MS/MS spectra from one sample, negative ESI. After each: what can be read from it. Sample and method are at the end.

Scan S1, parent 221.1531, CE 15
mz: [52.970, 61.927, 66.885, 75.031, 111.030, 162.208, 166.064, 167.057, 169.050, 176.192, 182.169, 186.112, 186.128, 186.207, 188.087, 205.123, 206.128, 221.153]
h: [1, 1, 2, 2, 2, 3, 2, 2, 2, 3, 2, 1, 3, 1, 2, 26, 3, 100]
annotation: [null, null, null, null, null, null, null, null, null, null, null, null, null, null, null, "C13H17O2-", null, "precursor"]
ID: Likely formula C14H22O2 ([M-H]-, ion C14H21O2-). A better scan would help confirm this. Retention 8.6 min.
Chance of each structure for C14H22O2 [M-H]-: 2,5-Di-tert-butylhydroquinone, CC(C)(C)c1cc(O)c(C(C)(C)C)cc1O, p=29%; 2,6-Di-tert-butylhydroquinone, CC(C)(C)c1cc(O)cc(C(C)(C)C)c1O, p=10%; 4-heptyl-2-methoxyphenol, CCCCCCCc1ccc(O)c(OC)c1, p=4%; something else, p=57%

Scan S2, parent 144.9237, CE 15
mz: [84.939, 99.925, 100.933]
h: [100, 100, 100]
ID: Likely inorganic or metal-containing ion. A better scan would help confirm this. Retention 9.7 min.

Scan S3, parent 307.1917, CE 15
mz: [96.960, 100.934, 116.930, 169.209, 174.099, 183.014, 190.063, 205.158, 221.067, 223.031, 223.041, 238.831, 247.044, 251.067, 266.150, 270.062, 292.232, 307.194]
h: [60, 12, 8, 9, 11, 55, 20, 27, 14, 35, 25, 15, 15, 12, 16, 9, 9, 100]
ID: Ion formula probably C18H27O4-. A better scan would help confirm this. Much of the strong signal is not assigned to this ion. Retention 9.3 min.

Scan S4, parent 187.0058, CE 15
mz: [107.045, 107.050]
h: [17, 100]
annotation: [null, "C7H7O-"]
ID: Likely formula C7H8O4S ([M-H]-, ion C7H7O4S-). A better scan would help confirm this. The spectrum may be mixed. Retention 8.9 min.
Chance of each structure for C7H8O4S [M-H]-: p-Cresol sulfate, Cc1ccc(OS(=O)(=O)O)cc1, p=14%; o-cresol sulfate, Cc1ccccc1OS(=O)(=O)O, p=7%; (2,5-dihydroxyphenyl)methanesulfinic acid, O=S(O)Cc1cc(O)ccc1O, p=4%; something else, p=75%

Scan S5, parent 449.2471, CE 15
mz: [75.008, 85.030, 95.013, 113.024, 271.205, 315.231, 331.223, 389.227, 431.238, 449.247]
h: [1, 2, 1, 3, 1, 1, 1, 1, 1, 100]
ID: Tentative formulas, best first: C24H37N2O4S- 0.49; C20H37N2O9- 0.24. Mass differences fit H2O to 431.238, C2H4O2 to 389.227. Retention 8.4 min.

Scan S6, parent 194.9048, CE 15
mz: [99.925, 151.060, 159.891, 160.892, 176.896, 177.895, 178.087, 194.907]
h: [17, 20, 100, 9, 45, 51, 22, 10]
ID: Likely inorganic or metal-containing ion. A better scan would help confirm this. The spectrum may be mixed. Retention 9.6 min.

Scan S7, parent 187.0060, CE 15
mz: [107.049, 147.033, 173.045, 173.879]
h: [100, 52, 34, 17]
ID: Ion formula probably C7H7O4S-. Much of the strong signal is not assigned to this ion. The spectrum may be mixed. Retention 9.2 min.

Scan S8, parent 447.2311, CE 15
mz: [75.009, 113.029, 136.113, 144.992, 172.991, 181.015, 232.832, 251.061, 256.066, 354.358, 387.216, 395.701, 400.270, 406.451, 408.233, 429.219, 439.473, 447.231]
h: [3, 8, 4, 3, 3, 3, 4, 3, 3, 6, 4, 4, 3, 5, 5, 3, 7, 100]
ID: Mass differences fit H2O to 429.219. Retention 8.2 min.

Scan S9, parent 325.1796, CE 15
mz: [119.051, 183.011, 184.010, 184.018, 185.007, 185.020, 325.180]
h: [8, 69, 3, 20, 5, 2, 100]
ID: Reads as iron adduct ion (FeC12H33N2O4-). Retention 8.3 min.

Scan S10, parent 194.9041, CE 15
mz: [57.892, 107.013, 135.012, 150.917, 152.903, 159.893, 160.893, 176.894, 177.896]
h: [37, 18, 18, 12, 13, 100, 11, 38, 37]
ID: Likely inorganic or metal-containing ion. A better scan would help confirm this. The spectrum may be mixed. Retention 9.3 min.

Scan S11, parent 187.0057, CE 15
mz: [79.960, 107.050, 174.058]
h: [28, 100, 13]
annotation: [null, "C7H7O-", null]
ID: Ion formula probably C7H7O4S-. The spectrum may be mixed. Retention 9.5 min.
Chance of each structure for C7H8O4S [M-H]-: p-Cresol sulfate, Cc1ccc(OS(=O)(=O)O)cc1, p=41%; o-cresol sulfate, Cc1ccccc1OS(=O)(=O)O, p=4%; something else, p=55%

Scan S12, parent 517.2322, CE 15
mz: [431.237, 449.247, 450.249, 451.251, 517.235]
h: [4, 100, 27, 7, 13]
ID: Tentative formulas, best first: C21H43O10P2- 0.35. Retention 8.4 min.

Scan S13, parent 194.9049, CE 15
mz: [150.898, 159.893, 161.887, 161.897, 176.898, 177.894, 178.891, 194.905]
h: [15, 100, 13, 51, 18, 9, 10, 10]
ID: Likely inorganic or metal-containing ion. The spectrum may be mixed. Retention 8.9 min.

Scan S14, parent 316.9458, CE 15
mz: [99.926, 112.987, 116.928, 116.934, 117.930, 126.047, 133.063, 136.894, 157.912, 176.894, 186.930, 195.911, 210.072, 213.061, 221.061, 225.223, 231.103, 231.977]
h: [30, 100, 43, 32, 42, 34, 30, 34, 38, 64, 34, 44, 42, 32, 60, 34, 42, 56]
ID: Likely inorganic or metal-containing ion. A better scan would help confirm this. Retention 9.6 min.

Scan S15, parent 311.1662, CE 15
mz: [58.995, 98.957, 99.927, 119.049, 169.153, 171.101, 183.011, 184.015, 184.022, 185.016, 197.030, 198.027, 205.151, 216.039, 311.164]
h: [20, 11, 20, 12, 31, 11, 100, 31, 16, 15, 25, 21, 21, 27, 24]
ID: Ion formula probably C17H27O3S-. A better scan would help confirm this. Much of the strong signal is not assigned to this ion. Retention 8.8 min.

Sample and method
Instrument: Waters SYNAPT G2-S
